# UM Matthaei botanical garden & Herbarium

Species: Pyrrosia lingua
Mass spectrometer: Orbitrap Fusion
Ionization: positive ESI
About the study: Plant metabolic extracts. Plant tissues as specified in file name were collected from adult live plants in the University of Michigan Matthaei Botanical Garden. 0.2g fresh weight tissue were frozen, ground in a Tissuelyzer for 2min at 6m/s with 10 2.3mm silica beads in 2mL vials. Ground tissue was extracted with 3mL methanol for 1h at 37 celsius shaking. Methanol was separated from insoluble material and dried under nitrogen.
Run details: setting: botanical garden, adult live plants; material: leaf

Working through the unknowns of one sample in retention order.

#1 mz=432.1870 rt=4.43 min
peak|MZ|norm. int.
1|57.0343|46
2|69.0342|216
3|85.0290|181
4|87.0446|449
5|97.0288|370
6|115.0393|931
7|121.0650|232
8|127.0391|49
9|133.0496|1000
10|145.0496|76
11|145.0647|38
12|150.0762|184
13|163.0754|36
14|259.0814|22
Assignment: Tentatively C=Cc1ccc(OC2OC(COC3OCC(O)(CO)C3O)C(O)C(O)C2O)cc1 or a related isomer (C19H26O10, [M+NH4]+).
Chance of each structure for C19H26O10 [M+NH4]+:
  C=Cc1ccc(OC2OC(COC3OCC(O)(CO)C3O)C(O)C(O)C2O)cc1: 0.52
  something else: 0.48

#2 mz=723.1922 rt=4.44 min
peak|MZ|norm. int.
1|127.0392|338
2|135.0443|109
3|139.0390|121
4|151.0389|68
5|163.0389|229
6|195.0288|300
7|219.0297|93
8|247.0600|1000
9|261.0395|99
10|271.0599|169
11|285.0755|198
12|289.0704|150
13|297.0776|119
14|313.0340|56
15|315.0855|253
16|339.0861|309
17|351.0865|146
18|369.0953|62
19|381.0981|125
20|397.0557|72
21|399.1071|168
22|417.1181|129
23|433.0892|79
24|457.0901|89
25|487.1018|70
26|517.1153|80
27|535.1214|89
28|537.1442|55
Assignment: C36H35O16+; most likely C36H34O16 as [M+H]+. No structure assigned.

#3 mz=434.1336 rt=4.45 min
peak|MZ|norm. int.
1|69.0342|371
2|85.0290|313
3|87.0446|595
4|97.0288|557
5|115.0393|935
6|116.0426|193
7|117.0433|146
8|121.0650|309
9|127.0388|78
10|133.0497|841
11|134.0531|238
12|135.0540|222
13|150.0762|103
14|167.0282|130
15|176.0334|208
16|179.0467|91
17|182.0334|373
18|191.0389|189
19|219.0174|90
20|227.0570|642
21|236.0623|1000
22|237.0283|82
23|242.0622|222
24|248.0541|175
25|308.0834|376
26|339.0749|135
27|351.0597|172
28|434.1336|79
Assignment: Small ions: 115.0393 C5H7O3+, 97.0288 C5H5O2+, 87.0446 C4H7O2+. Formula: undetermined. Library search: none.

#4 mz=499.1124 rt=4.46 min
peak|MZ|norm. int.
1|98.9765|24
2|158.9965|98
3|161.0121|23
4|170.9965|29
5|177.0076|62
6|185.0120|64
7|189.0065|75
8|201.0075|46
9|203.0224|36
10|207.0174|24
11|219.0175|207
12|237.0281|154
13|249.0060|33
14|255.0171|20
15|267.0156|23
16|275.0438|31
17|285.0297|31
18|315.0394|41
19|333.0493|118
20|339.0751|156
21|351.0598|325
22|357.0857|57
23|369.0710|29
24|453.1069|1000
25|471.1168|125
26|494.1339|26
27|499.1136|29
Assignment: Mass differences fit CO to 471.1168, CH2O2 to 453.1069. Formula: undetermined. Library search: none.

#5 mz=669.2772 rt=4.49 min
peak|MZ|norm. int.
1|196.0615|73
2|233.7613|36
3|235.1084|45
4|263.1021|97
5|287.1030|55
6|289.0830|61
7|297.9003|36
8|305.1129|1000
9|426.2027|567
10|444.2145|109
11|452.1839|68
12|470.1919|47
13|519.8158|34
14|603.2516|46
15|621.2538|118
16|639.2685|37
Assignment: Ion formula probably C33H41N4O11+. Another ion of the same compound would help confirm this.

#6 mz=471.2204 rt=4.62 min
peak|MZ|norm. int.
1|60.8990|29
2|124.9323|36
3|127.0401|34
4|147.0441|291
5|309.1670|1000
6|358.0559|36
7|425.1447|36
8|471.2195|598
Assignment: Mass differences fit C6H10O5 to 309.1670. Ion formula probably C21H36NaO10+.

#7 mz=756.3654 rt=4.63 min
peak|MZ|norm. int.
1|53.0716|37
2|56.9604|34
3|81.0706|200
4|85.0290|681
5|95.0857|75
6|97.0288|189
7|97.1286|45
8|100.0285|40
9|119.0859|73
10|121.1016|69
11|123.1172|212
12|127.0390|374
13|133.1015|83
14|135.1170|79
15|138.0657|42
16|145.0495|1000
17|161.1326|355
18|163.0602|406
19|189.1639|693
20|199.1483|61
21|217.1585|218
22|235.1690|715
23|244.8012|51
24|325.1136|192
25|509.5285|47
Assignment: Small ions: 161.1326 C12H17+, 127.0390 C6H7O3+, 85.0290 C4H5O2+. Formula: undetermined. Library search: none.

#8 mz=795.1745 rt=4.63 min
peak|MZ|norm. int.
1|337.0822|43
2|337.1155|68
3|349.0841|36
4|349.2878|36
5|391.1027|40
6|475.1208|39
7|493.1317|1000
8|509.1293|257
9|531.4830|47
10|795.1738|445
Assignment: C36H36NaO19+; most likely C36H36O19 as [M+Na]+. No structure assigned.

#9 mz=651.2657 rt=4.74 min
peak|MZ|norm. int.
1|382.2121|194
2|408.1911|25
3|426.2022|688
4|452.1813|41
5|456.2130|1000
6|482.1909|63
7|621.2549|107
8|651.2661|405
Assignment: Mass differences fit CH2O to 621.2549. Ion formula probably C33H39N4O10+. This scan alone may not settle the call.

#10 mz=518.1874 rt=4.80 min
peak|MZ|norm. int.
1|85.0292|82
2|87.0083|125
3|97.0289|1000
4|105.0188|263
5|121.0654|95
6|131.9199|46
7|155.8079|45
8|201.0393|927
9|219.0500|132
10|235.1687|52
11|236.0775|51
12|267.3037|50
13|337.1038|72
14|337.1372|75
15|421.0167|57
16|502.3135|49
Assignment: Ion formula probably C22H32NO13+.

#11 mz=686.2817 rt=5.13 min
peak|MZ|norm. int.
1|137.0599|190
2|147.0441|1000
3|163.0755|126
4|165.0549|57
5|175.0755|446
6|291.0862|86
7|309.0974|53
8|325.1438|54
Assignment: Ion formula probably C35H44NO13+.

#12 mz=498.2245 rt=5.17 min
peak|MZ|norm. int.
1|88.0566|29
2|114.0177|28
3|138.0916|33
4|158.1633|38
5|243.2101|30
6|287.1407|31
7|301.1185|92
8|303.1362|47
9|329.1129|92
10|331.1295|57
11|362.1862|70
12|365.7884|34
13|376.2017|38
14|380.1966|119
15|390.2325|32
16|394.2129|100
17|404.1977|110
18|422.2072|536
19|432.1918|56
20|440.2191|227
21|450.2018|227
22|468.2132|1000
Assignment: Mass differences fit CH2O to 468.2132. Tentative formulas, best first: C26H32N3O7+, score 0.09. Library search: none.

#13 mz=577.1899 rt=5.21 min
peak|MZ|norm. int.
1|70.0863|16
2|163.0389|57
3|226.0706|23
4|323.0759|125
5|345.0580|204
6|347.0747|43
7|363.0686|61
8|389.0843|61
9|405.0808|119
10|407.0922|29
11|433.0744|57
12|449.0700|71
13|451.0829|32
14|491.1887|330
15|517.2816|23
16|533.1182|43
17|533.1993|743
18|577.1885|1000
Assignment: Mass differences fit CO2 to 533.1993, C3H2O3 to 491.1887. C26H34NaO13+; most likely C26H34O13 as [M+Na]+. No structure assigned.

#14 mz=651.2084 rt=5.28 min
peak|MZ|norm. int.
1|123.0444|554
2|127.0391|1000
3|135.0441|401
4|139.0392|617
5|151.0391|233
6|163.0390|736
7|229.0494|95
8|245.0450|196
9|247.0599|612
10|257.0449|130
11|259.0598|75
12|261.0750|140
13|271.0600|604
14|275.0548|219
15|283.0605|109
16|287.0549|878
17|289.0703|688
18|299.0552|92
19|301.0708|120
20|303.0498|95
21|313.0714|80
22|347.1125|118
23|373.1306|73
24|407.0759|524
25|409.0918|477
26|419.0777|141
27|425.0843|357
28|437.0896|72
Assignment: C34H35O13+; most likely C34H34O13 as [M+H]+. No structure assigned. This scan alone may not settle the call.

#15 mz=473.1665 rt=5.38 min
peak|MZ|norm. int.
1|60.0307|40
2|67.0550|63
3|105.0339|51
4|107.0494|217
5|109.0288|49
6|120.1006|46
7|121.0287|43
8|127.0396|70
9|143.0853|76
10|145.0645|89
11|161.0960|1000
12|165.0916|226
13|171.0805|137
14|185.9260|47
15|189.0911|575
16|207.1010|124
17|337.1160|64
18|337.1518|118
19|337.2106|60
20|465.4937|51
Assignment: Ion formula probably C21H29O12+. This scan alone may not settle the call.

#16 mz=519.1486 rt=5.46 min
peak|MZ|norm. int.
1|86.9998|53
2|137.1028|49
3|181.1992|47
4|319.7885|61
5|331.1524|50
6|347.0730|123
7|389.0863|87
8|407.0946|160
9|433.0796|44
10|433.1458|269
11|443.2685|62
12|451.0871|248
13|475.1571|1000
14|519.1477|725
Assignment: Mass differences fit C5H8 to 451.0871. Ion formula probably C23H28NaO12+.

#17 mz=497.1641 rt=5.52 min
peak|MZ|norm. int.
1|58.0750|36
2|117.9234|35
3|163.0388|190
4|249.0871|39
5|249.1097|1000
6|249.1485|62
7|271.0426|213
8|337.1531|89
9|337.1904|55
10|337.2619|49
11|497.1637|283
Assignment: Ion formula probably C21H30NaO12+.

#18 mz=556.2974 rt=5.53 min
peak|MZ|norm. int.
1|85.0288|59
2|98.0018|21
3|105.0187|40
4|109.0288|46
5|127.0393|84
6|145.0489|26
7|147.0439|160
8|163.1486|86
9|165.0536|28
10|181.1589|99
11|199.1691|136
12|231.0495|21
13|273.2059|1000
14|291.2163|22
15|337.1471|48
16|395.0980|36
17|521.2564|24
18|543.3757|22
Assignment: C24H46NO13+; most likely C24H42O13 as [M+NH4]+. No structure assigned. This scan alone may not settle the call.

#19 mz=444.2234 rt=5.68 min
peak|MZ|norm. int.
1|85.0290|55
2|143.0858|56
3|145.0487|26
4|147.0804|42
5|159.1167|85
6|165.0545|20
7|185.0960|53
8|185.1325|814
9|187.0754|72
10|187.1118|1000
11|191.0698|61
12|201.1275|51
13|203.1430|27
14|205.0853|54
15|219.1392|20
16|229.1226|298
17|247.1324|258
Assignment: Ion formula probably C21H34NO9+.
